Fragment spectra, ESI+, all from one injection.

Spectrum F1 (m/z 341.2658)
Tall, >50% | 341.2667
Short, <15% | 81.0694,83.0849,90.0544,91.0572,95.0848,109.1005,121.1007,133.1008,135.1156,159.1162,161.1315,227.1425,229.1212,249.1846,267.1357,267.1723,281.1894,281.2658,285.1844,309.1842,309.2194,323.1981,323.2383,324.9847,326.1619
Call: Best ion formula, uncertain: C18H38NaO4+. Another ion of the same compound would help confirm this. RT 10.2 min.

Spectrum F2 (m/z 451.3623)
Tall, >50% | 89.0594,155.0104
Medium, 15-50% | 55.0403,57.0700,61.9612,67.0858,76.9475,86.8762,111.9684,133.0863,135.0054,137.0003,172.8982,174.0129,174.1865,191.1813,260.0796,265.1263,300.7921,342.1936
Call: Best ion formula, uncertain: C24H51O7+. RT 10.2 min.

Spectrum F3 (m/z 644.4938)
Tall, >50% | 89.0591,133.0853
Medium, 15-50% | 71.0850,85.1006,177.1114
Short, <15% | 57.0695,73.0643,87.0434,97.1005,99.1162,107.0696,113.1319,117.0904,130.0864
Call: [M+NH4]+ of C32H66O11; a weak lead is CCCCCCCCCCCCOCCOCCOCCOCCOCCOCCOCCOCCOCCOCCO or something close to it. Class: Organooxygen compounds. (p = 0.53). RT 10.1 min.
Chance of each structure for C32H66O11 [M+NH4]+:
CCCCCCCCCCCCOCCOCCOCCOCCOCCOCCOCCOCCOCCOCCO (53%)
other (47%)
Annotated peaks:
57.0695: C4H9+
71.0850: C5H11+
73.0643: C4H9O+
85.1006: C6H13+
87.0434: C4H7O2+
89.0591: C4H9O2+
97.1005: C7H13+
107.0696: C4H11O3+
117.0904: C6H13O2+
133.0853: C6H13O3+
177.1114: C8H17O4+

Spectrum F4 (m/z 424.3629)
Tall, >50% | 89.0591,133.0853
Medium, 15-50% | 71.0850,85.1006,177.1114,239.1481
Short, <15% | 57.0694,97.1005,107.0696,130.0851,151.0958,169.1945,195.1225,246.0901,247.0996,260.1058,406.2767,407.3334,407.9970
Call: Likely Laureth-5, CCCCCCCCCCCCOCCOCCOCCOCCOCCO or a close isomer (C22H46O6, [M+NH4]+). Class: Organooxygen compounds. (p = 0.74). RT 10.2 min.
Chance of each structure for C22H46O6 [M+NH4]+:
Laureth-5, CCCCCCCCCCCCOCCOCCOCCOCCOCCO (23%)
CCCCCCCCCCC(C)OCCOCCOCCOCCOCCO (17%)
CCCCCCCCCC(CC)OCCOCCOCCOCCOCCO (9%)
CCCCCCCC(CCCC)OCCOCCOCCOCCOCCO (4%)
other (47%)
Annotated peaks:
57.0694: C4H9+
71.0850: C5H11+
85.1006: C6H13+
97.1005: C7H13+
107.0696: C4H11O3+
151.0958: C6H15O4+
195.1225: C8H19O5+
239.1481: C10H23O6+

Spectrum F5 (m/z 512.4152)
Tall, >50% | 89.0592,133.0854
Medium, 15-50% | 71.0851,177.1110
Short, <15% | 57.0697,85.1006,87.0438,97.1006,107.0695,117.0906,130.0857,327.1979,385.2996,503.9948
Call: [M+NH4]+ of C26H54O8; a weak lead is Dodecylheptaglycol, CCCCCCCCCCCCOCCOCCOCCOCCOCCOCCOCCO or something close to it. Class: Organooxygen compounds. (p = 0.67). RT 10.1 min.
Chance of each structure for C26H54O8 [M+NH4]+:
Dodecylheptaglycol, CCCCCCCCCCCCOCCOCCOCCOCCOCCOCCOCCO (67%)
other (33%)
Annotated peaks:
57.0697: C4H9+
71.0851: C5H11+
85.1006: C6H13+
87.0438: C4H7O2+
89.0592: C4H9O2+
107.0695: C4H11O3+
117.0906: C6H13O2+
133.0854: C6H13O3+
177.1110: C8H17O4+

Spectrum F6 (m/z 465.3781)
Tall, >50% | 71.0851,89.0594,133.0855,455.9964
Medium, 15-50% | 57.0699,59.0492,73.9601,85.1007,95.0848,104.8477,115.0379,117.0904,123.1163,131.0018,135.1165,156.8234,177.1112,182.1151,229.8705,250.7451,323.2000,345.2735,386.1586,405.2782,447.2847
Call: Likely formula C25H52O7 ([M+H]+, ion C25H53O7+). (p = 0.75). RT 10.3 min.
Chance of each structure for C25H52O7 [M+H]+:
CCCCCCCCCCCCCOCCOCCOCCOCCOCCOCCO (38%)
other (62%)
Annotated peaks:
57.0699: C4H9+
59.0492: C3H7O+
71.0851: C5H11+
85.1007: C6H13+
95.0848: C7H11+
115.0379: C5H7O3+
117.0904: C6H13O2+
123.1163: C9H15+
135.1165: C10H15+

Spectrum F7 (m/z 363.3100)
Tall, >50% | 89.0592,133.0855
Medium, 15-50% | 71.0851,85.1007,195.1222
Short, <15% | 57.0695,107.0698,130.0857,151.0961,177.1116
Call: [M+H]+ of C20H42O5; a weak lead is 3,6,9,12-Tetraoxatetracosan-1-ol, CCCCCCCCCCCCOCCOCCOCCOCCO or something close to it. Class: Organooxygen compounds. (p = 0.56). RT 10.2 min.
Chance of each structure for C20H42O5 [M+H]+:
3,6,9,12-Tetraoxatetracosan-1-ol, CCCCCCCCCCCCOCCOCCOCCOCCO (56%)
other (44%)
Annotated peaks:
57.0695: C4H9+
71.0851: C5H11+
85.1007: C6H13+
107.0698: C4H11O3+
151.0961: C6H15O4+
195.1222: C8H19O5+

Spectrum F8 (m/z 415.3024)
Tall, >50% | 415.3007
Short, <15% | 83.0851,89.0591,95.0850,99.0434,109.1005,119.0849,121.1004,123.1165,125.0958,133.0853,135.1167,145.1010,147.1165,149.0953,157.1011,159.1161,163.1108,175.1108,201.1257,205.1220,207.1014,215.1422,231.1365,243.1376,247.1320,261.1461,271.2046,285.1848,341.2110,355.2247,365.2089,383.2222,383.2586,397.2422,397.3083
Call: Likely formula C21H44O6 ([M+Na]+, ion C21H44NaO6+). Class: Organooxygen compounds. Another ion of the same compound would help confirm this. (p = 0.87). RT 9.8 min.
Annotated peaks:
83.0851: C6H11+
95.0850: C7H11+
99.0434: C5H7O2+
109.1005: C8H13+
119.0849: C9H11+
121.1004: C9H13+
123.1165: C9H15+
125.0958: C8H13O+
135.1167: C10H15+
145.1010: C11H13+
147.1165: C11H15+
149.0953: C10H13O+
157.1011: C12H13+
159.1161: C12H15+
163.1108: C11H15O+
175.1108: C12H15O+
415.3007: C21H44NaO6+ (precursor)

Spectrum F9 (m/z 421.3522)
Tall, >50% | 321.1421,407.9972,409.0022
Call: Ion formula C23H49O6+; adduct and structure open. A better scan would help confirm this. RT 10.4 min.

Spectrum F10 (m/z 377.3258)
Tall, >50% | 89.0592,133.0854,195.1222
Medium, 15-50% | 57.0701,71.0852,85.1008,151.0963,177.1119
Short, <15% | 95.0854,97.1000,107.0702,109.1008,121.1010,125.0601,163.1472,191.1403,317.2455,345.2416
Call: [M+H]+ of C21H44O5; a weak lead is 2-[2-[2-(2-tridecoxyethoxy)ethoxy]ethoxy]ethanol, CCCCCCCCCCCCCOCCOCCOCCOCCO or something close to it. Class: Organooxygen compounds. (p = 0.57). RT 10.4 min.
Chance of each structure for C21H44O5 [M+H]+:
2-[2-[2-(2-tridecoxyethoxy)ethoxy]ethoxy]ethanol, CCCCCCCCCCCCCOCCOCCOCCOCCO (57%)
other (43%)
Annotated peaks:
57.0701: C4H9+
71.0852: C5H11+
85.1008: C6H13+
95.0854: C7H11+
97.1000: C7H13+
107.0702: C4H11O3+
109.1008: C8H13+
121.1010: C9H13+
125.0601: C7H9O2+
151.0963: C6H15O4+
163.1472: C12H19+
195.1222: C8H19O5+

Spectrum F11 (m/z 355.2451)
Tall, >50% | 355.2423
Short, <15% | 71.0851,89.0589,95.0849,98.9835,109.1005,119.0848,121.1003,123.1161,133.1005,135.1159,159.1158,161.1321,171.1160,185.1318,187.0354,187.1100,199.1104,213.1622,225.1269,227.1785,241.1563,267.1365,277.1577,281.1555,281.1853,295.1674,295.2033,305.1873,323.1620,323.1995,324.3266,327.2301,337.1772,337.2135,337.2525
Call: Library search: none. No formula scored well. Fragments with one fitting formula: 171.1160 C13H15+, 161.1321 C12H17+, 159.1158 C12H15+, 135.1159 C10H15+, 133.1005 C10H13+, 123.1161 C9H15+, 121.1003 C9H13+, 119.0848 C9H11+, 109.1005 C8H13+, 95.0849 C7H11+, 71.0851 C5H11+. RT 9.9 min.

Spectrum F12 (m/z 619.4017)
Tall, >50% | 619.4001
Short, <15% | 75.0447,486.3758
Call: Likely formula C30H60O11 ([M+Na]+, ion C30H60NaO11+). Another ion of the same compound would help confirm this. (p = 0.91). RT 9.8 min.
Annotated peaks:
75.0447: C3H7O2+
619.4001: C30H60NaO11+ (precursor)

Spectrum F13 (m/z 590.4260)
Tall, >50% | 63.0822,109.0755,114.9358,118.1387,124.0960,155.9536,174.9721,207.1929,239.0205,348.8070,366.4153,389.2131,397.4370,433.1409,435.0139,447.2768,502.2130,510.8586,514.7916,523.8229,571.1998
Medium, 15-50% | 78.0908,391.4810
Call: Ion formula C31H60NO9+; adduct and structure open. A better scan would help confirm this. RT 9.9 min.

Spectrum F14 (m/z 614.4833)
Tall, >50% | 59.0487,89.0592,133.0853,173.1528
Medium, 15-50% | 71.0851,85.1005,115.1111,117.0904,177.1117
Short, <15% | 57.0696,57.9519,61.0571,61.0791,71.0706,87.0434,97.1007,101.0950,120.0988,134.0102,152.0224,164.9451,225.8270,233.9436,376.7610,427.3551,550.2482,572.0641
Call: [M+NH4]+ of C31H64O10; a weak lead is CCCCCCCCCCCCCOCCOCCOCCOCCOCCOCCOCCOCCOCCO or something close to it. Class: Organooxygen compounds. (p = 0.52). RT 10.1 min.
Chance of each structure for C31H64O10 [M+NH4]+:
CCCCCCCCCCCCCOCCOCCOCCOCCOCCOCCOCCOCCOCCO (9%)
CCCCCCCCCCOCC(C)OCC(C)OCC(C)OCCOCCOCCOCCOCCOCCO (7%)
CCCCCCCOCC(C)OCC(C)OCC(C)OCC(C)OCC(C)OCC(C)OCCOCCOCCO (in silico) (5%)
other (79%)
Annotated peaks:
57.0696: C4H9+
59.0487: C3H7O+
71.0851: C5H11+
85.1005: C6H13+
87.0434: C4H7O2+
89.0592: C4H9O2+
97.1007: C7H13+
101.0950: C6H13O+
115.1111: C7H15O+
117.0904: C6H13O2+
133.0853: C6H13O3+
173.1528: C10H21O2+
177.1117: C8H17O4+

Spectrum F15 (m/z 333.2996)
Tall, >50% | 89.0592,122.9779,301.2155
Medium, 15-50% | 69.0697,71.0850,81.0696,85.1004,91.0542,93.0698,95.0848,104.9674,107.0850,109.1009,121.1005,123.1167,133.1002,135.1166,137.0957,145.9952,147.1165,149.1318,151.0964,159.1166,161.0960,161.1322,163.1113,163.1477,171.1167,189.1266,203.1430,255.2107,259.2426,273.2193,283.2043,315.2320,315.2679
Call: Likely formula C19H40O4 ([M+H]+, ion C19H41O4+). A better scan would help confirm this. (p = 0.88). RT 10.5 min.
Chance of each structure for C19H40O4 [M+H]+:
2-[2-(2-tridecoxyethoxy)ethoxy]ethanol, CCCCCCCCCCCCCOCCOCCOCCO (21%)
other (79%)
Annotated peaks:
69.0697: C5H9+
71.0850: C5H11+
81.0696: C6H9+
85.1004: C6H13+
91.0542: C7H7+
93.0698: C7H9+
95.0848: C7H11+
107.0850: C8H11+
109.1009: C8H13+
121.1005: C9H13+
123.1167: C9H15+
133.1002: C10H13+
135.1166: C10H15+
137.0957: C9H13O+
147.1165: C11H15+
149.1318: C11H17+
151.0964: C6H15O4+
161.1322: C12H17+
163.1477: C12H19+

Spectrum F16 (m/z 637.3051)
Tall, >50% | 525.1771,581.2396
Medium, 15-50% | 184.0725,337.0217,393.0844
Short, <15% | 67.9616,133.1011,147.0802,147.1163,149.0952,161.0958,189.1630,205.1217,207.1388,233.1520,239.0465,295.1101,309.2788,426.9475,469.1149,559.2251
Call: Tentatively CC(C)(C)c1ccc(OP2(=O)OCC3(CO2)COP(=O)(Oc2ccc(C(C)(C)C)cc2C(C)(C)C)OC3)c(C(C)(C)C)c1 (C33H50O8P2, [M+H]+). (p = 0.62). RT 10.5 min.
Chance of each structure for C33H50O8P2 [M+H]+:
CC(C)(C)c1ccc(OP2(=O)OCC3(CO2)COP(=O)(Oc2ccc(C(C)(C)C)cc2C(C)(C)C)OC3)c(C(C)(C)C)c1 (62%)
other (38%)
Annotated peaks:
147.1163: C11H15+
149.0952: C10H13O+
184.0725: C9H12O4+•
239.0465: C11H12O4P+
337.0217: C11H15O8P2+
393.0844: C15H23O8P2+
469.1149: C21H27O8P2+
525.1771: C25H35O8P2+
581.2396: C29H43O8P2+ (loss of C4H8)

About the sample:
Source given for the study: environmental samples
Instrument: LTQ Orbitrap Elite
Study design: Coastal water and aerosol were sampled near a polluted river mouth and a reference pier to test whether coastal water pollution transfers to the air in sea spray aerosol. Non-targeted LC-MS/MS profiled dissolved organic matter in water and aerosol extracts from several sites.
Run details: latitude and longitude as deposited: 32.54 N, 117.13 W; extract: PPL solid-phase extraction; method: LC-MS/MS positive mode, LTQ Orbitrap Elite; site: Border Field; setting: surf zone; material: seawater or river water
Data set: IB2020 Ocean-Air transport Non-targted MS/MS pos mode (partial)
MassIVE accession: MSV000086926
